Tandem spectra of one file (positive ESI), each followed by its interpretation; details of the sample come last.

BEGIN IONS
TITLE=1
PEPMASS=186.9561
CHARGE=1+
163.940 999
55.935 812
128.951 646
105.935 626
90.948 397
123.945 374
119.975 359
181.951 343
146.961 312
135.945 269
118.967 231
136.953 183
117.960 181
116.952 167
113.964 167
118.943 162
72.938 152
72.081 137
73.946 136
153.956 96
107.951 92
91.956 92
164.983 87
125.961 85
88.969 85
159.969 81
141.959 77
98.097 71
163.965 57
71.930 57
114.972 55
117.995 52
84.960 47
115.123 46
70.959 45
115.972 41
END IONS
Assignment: Likely inorganic or metal-containing ion. Confidence 0.80. Retention 5 s.

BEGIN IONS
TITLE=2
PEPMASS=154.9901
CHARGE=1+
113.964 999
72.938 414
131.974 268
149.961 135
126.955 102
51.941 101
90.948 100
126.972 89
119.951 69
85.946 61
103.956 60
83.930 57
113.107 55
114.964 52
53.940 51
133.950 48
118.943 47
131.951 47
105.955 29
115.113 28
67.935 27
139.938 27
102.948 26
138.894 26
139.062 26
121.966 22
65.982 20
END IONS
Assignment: Likely inorganic or metal-containing ion. Confidence 0.80. Retention 9 s.

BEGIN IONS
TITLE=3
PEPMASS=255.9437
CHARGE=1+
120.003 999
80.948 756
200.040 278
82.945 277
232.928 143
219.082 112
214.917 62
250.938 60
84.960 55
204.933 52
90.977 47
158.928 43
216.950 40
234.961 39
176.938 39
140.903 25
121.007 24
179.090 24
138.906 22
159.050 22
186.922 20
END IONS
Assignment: Likely inorganic or metal-containing ion. A better scan would help confirm this. Confidence 0.78. Retention 13 s.

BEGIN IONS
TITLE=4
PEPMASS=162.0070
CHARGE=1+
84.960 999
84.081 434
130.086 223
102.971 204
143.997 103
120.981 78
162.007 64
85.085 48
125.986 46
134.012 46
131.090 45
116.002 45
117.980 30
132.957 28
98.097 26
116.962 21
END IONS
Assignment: Probably not a sample metabolite as such: calcium adduct ion, CaC3H8NO4+. Confidence 0.68. Retention 13 s.

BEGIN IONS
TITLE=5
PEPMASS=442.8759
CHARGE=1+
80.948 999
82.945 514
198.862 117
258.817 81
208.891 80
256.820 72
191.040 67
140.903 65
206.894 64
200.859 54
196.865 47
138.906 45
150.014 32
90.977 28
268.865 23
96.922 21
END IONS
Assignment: Likely inorganic or metal-containing ion. Confidence 0.65. Retention 14 s.

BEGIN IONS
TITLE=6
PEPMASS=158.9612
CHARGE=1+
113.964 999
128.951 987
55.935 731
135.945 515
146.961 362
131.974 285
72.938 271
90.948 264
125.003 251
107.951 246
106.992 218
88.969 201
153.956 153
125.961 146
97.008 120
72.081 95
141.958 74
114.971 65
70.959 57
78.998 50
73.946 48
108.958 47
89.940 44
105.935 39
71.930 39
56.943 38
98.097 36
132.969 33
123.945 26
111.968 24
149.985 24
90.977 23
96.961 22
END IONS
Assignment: Likely inorganic or metal-containing ion. Confidence 0.80. Retention 3 s.

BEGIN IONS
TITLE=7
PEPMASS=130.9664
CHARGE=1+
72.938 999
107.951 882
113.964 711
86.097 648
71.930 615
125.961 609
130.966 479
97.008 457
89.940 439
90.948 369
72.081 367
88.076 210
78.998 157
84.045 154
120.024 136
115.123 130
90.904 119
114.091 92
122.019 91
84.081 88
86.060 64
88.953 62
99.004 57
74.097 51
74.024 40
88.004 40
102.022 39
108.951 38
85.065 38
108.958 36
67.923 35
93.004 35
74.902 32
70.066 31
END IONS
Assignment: Probably not a sample metabolite as such: iron adduct ion, FeC2H5NO2+. Confidence 0.97. Retention 6 s.

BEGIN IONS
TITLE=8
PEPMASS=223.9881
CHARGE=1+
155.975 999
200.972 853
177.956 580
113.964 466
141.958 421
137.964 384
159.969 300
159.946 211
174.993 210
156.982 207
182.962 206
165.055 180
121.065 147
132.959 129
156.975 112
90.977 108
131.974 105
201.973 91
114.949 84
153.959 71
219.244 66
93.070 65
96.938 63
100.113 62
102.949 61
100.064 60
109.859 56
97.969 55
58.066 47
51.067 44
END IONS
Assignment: Likely inorganic or metal-containing ion. Confidence 0.80. Retention 4 s.

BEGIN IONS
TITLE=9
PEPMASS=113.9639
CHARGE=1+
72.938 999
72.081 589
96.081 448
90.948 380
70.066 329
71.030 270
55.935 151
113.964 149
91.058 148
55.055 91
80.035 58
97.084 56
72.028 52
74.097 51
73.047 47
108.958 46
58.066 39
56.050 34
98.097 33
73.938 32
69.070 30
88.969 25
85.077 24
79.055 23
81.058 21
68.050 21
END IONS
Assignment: Probably not a sample metabolite as such: iron adduct ion, FeC2H4NO+. A better scan would help confirm this. Confidence 0.95. Retention 4 s.

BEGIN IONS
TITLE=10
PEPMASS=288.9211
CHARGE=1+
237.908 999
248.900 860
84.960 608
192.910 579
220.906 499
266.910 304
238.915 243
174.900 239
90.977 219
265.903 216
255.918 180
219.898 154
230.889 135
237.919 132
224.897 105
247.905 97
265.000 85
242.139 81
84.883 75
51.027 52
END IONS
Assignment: Likely inorganic or metal-containing ion. Confidence 0.80. Retention 12 s.

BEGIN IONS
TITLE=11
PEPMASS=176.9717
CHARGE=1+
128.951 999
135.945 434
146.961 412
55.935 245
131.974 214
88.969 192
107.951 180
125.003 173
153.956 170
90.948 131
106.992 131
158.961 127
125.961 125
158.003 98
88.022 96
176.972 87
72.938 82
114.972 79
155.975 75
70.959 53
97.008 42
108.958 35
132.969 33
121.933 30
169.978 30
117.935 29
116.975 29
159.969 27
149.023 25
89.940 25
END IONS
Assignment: Likely inorganic or metal-containing ion. Confidence 0.80. Retention 5 s.

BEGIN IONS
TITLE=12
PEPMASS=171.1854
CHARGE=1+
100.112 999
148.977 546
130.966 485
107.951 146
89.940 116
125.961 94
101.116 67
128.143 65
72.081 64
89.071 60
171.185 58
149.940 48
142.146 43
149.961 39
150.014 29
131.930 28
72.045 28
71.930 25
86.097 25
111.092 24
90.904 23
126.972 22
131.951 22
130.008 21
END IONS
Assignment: Composition C10H23N2+; not identified further. A better scan would help confirm this. Some main peaks are unassigned, so the spectrum may be mixed. Retention 4 s.

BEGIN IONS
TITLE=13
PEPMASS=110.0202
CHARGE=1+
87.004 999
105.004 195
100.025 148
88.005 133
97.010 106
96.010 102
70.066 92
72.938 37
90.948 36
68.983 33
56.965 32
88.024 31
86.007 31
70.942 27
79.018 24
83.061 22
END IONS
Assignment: Probably not a sample metabolite as such: magnesium adduct ion, MgC2H4N3O+. Confidence 0.91. Retention 10 s.

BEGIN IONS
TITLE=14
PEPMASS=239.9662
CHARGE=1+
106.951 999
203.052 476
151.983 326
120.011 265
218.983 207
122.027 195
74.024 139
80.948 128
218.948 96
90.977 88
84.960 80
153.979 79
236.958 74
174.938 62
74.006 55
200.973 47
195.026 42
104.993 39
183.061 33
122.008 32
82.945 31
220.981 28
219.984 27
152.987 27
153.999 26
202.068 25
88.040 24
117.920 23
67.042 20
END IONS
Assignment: Likely inorganic or metal-containing ion. Confidence 0.80. Retention 13 s.

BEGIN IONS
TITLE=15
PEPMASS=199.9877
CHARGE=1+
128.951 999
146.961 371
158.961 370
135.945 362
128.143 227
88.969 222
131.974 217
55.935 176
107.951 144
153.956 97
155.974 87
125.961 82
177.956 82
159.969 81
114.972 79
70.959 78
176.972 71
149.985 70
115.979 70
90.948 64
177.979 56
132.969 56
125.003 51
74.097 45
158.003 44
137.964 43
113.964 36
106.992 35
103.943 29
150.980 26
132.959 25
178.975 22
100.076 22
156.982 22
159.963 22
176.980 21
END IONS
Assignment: Likely inorganic or metal-containing ion. Confidence 0.80. Retention 6 s.

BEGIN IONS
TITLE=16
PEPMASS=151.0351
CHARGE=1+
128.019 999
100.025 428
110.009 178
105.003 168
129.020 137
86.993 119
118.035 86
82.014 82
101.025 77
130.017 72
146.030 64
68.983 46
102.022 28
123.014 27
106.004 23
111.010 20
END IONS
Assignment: Probably not a sample metabolite as such: magnesium adduct ion, MgC5H7N2O2+. Confidence 0.79. Retention 6 s.

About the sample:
Organism: Homo sapiens
Acquired on: Q Exactive
Sample metadata: material: blood plasma
Data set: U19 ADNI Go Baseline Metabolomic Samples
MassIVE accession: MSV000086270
